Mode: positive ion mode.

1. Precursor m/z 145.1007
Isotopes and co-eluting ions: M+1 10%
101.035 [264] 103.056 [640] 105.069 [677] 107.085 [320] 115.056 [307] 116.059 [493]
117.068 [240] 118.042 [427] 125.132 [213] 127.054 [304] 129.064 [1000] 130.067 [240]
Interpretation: Ion formula probably C11H13+. Some main peaks are unassigned, so the spectrum may be mixed. It comes off at 378 s. Energy setting: 15.

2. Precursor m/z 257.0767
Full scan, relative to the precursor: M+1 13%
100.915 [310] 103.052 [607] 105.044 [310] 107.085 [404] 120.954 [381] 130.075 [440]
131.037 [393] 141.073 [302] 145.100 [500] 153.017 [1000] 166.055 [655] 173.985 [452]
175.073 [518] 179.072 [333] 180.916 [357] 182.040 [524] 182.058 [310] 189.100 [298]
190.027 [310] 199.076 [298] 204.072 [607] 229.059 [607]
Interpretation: Unassigned. It comes off at 381 s. Energy setting: 15.

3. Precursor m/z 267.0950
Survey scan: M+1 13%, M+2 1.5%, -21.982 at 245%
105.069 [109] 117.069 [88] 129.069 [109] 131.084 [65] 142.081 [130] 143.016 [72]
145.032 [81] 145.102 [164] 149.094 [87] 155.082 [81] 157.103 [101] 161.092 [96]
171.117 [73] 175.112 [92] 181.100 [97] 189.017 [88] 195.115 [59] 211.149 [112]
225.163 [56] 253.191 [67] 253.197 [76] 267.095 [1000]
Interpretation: Unassigned. It comes off at 366 s. Energy setting: 15.

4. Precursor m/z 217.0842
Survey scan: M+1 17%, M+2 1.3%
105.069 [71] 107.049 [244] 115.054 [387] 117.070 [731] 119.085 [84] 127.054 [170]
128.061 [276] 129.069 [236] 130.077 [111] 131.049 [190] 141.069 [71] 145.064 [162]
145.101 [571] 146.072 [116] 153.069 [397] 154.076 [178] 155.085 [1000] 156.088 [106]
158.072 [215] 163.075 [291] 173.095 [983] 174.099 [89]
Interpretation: Ion formula probably C13H13O3+. Another ion of the same compound would help confirm this. Estimated probability 0.87. It comes off at 374 s. Energy setting: 15.
Assigned peaks: 173.095 C12H13O+ | 163.075 C10H11O2+ | 155.085 C12H11+ | 153.069 C12H9+ | 145.101 C11H13+ | 145.064 C10H9O+ | 141.069 C11H9+ | 131.049 C9H7O+ | 129.069 C10H9+ | 127.054 C10H7+ | 119.085 C9H11+ | 117.070 C9H9+ | 115.054 C9H7+ | 107.049 C7H7O+ | 105.069 C8H9+

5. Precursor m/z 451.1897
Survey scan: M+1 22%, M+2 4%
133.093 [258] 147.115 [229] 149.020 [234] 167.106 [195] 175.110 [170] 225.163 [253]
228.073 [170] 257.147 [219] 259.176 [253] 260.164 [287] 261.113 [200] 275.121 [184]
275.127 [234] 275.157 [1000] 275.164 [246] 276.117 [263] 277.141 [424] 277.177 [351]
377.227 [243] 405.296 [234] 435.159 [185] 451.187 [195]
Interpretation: Neutral losses: C6H8O6 to 275.157. Tentative formulas, best first: C22H31N2O6S+, score 0.16. It comes off at 398 s. Energy setting: 15.

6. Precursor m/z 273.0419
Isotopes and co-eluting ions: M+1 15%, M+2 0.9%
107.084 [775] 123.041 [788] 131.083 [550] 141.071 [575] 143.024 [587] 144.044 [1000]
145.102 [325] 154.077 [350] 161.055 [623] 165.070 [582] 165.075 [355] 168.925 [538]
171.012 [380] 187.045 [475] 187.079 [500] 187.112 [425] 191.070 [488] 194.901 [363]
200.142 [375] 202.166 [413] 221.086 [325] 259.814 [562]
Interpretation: Small ions: 141.071 C11H9+. It comes off at 383 s. Energy setting: 15.

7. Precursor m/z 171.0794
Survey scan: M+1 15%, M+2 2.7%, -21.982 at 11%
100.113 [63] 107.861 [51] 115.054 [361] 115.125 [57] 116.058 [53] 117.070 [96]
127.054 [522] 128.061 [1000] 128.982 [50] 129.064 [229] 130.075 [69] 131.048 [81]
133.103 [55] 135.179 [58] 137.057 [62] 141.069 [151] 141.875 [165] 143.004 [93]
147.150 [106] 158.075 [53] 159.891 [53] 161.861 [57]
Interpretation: Ion formula probably C12H11O+. Estimated probability 0.68. It comes off at 372 s. Energy setting: 15.
Assigned peaks: 141.069 C11H9+ | 131.048 C9H7O+ | 127.054 C10H7+ | 117.070 C9H9+ | 115.054 C9H7+

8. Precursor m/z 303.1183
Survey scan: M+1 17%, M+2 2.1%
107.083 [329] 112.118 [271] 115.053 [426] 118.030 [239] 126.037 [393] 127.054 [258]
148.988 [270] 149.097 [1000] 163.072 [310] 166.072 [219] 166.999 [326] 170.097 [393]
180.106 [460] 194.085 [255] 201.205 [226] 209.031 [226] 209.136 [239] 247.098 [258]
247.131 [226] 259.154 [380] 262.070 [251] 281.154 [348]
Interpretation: Small ions: 170.097 C12H12N+. It comes off at 382 s. Energy setting: 15.

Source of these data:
Instrument: Waters SYNAPT G2-S
